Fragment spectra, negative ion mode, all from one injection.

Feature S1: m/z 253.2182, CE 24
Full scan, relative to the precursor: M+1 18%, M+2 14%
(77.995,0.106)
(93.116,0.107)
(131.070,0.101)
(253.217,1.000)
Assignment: Tentative composition C16H29O2-. A better scan would help confirm this. Retention time: 3.4 min.

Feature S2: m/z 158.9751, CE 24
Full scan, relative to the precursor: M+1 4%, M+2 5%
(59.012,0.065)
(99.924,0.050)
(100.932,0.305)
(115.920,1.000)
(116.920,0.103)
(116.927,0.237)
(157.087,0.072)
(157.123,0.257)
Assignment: Likely inorganic or metal-containing ion. Retention time: 3.4 min.

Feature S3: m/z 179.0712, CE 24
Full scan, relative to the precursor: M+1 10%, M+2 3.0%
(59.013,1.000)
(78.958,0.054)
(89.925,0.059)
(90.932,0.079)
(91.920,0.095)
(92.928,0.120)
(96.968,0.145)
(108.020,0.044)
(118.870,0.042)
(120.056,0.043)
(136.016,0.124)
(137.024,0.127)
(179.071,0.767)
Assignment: Precursor loses C3H6 to 137.024. Formula candidates: C10H11O3- (score 0.91, explains 32%). Top candidate: [M-H]- of C10H12O3. Under C10H11O3-: peaks explained: 137.024 C7H5O3-, 59.013 C2H3O2-. Retention time: 3.7 min.

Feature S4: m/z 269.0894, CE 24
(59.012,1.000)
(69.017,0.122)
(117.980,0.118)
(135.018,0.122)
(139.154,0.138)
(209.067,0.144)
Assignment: Formula candidates: C10H13N4O5- (score 0.43, explains 74%). The spectrum may be mixed. Retention time: 3.3 min.

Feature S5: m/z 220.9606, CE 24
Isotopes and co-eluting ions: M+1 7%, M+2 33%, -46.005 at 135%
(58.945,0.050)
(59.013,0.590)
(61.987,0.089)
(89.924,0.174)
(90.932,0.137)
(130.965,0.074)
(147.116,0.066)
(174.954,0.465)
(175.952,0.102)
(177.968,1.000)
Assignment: Likely inorganic or metal-containing ion. Retention time: 3.5 min.

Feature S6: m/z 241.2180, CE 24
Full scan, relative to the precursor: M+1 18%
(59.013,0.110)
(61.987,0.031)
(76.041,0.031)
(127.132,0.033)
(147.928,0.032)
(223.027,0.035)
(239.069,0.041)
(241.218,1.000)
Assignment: Tentative composition C15H29O2-. A better scan would help confirm this. Retention time: 3.5 min.

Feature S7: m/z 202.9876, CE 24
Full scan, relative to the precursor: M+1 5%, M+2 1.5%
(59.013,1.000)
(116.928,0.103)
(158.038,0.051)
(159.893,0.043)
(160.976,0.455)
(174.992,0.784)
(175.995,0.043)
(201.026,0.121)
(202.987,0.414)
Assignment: Precursor loses CO to 174.992, C2H2O to 160.976. Formula candidates: C3H9O6P2- (score 0.66, explains 63%); C5H4N2O5P- (score 0.14, explains 63%). Top candidate: [M-H]- of C3H10O6P2. Under C3H9O6P2-: assigned ions: 174.992 C2H9O5P2-, 59.013 C2H3O2-. Retention time: 3.4 min.

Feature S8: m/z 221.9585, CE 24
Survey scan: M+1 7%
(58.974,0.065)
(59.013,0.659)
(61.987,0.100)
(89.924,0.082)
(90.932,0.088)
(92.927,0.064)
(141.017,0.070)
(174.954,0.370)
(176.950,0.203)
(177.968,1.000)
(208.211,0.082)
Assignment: Likely inorganic or metal-containing ion. Retention time: 3.7 min.

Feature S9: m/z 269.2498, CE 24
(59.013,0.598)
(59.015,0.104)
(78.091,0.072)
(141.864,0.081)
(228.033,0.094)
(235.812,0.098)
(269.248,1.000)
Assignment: C17H33O2-; most likely C17H34O2 as [M-H]-. No structure assigned. A better scan would help confirm this. The spectrum may be mixed. Retention time: 3.6 min.

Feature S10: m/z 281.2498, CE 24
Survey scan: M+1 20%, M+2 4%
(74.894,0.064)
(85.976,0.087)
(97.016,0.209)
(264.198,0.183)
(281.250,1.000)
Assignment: Tentative composition C18H33O2-. A better scan would help confirm this. Retention time: 3.6 min.

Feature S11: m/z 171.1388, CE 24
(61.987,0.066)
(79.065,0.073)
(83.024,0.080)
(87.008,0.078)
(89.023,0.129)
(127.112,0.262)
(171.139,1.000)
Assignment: The ion is C10H19O2-. The spectrum may be mixed. Retention time: 3.3 min.

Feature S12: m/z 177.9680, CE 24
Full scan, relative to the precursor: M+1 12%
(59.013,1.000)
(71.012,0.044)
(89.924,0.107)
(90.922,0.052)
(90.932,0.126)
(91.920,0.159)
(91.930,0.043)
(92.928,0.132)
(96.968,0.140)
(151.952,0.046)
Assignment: Likely inorganic or metal-containing ion. Retention time: 3.7 min.

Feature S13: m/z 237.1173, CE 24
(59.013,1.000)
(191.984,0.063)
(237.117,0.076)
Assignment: Formula candidates: C10H21O4S- (score 0.27, explains 41%). The spectrum may be mixed. Retention time: 3.8 min.

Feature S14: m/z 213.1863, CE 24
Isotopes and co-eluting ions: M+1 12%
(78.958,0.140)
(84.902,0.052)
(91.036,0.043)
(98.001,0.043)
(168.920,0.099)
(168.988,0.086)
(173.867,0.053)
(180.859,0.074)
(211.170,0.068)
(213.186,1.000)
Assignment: Tentative composition C13H25O2-. Retention time: 3.7 min.

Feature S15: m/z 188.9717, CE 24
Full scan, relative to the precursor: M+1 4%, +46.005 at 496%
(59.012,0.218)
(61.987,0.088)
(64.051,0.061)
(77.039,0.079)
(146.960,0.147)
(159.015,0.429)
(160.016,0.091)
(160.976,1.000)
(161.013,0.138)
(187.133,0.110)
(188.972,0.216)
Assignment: Precursor loses CO to 160.976, C2H2O to 146.960. Retention time: 3.6 min.

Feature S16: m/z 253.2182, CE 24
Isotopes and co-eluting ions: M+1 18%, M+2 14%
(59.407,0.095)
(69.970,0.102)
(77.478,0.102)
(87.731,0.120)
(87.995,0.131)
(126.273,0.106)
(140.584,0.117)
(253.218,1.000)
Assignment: Tentative composition C16H29O2-. A better scan would help confirm this. Retention time: 3.7 min.

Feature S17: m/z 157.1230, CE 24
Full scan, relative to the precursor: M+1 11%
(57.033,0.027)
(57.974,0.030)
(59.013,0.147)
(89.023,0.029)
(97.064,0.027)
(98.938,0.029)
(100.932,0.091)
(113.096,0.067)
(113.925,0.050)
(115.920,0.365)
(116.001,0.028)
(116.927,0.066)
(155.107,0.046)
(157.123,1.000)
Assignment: Tentative composition C9H17O2-. Retention time: 3.6 min.

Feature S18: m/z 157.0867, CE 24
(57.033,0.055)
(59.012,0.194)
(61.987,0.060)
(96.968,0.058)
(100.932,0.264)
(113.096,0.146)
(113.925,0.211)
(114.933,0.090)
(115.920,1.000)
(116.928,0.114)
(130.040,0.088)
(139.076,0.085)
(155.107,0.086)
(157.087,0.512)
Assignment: No confident match or formula. The spectrum may be mixed. Retention time: 3.7 min.

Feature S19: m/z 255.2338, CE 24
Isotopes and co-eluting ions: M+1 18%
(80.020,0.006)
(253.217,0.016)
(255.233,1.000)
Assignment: The ion is C16H31O2-. A better scan would help confirm this. Retention time: 3.9 min.

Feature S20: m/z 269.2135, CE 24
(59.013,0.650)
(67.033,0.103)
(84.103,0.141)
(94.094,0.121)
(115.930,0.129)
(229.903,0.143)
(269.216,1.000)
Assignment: Formula candidates: C16H29O3- (score 0.29, explains 31%). The spectrum may be mixed. Retention time: 3.6 min.

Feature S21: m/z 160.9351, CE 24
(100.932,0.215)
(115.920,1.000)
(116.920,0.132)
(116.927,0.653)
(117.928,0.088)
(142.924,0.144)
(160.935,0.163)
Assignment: Likely inorganic or metal-containing ion. Retention time: 3.8 min.

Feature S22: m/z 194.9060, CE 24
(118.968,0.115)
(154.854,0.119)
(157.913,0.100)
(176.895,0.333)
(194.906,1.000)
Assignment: Likely inorganic or metal-containing ion. Retention time: 3.5 min.

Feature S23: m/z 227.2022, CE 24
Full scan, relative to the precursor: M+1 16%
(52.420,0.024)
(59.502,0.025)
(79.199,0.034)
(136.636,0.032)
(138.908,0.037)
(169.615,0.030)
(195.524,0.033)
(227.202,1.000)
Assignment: The ion is C14H27O2-. A better scan would help confirm this. Retention time: 3.3 min.

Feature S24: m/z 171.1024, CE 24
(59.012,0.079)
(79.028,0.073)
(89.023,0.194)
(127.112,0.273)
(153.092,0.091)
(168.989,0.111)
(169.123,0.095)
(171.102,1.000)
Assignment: Precursor loses H2O to 153.092, CO2 to 127.112. Tentative composition C9H15O3-. A better scan would help confirm this. The spectrum may be mixed. Retention time: 3.5 min.

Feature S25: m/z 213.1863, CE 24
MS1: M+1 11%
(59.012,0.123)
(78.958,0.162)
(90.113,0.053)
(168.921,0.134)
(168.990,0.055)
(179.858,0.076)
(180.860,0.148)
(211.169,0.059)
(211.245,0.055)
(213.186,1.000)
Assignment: Tentative composition C13H25O2-. A better scan would help confirm this. Retention time: 3.3 min.

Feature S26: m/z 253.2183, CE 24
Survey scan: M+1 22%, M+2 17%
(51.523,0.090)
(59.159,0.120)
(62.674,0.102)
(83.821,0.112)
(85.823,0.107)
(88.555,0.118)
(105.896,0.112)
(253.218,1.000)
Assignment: Tentative composition C16H29O2-. A better scan would help confirm this. Retention time: 3.6 min.

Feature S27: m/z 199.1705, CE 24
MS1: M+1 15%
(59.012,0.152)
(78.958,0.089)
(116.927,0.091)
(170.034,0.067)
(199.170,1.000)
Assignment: Tentative composition C12H23O2-. A better scan would help confirm this. Retention time: 3.4 min.

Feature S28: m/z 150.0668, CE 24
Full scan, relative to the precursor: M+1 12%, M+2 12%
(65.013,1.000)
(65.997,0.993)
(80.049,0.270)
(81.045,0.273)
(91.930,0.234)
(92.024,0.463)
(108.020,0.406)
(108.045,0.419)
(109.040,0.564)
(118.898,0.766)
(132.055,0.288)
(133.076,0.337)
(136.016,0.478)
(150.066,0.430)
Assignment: Precursor loses H2O to 132.055, C3H6 to 108.020. Retention time: 3.4 min.

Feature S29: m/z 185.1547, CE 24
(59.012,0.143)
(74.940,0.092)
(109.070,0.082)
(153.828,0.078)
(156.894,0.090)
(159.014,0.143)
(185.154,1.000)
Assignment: Tentative composition C11H21O2-. The spectrum may be mixed. Retention time: 3.8 min.

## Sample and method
Sample origin: Homo sapiens
Acquired on: Thermo Q Exactive Orbitrap
Preparation in this study: Cells extracted with cold methanol (2e6 cells/mL), 30 min at -20C, clarified by centrifugation. Reversed-phase UPLC HSS T3, Q Exactive Orbitrap, top10 DDA, positive and negative modes; LipidSearch.
Run details: strain: K562; genotype: IFITM3 overexpression; material: cultured cells; chromatography: Reversed phase; ACQUITY UPLC HSS T3 (150 x 2.1mm,1.8um); group: K562 Oe-IFITM3
Project: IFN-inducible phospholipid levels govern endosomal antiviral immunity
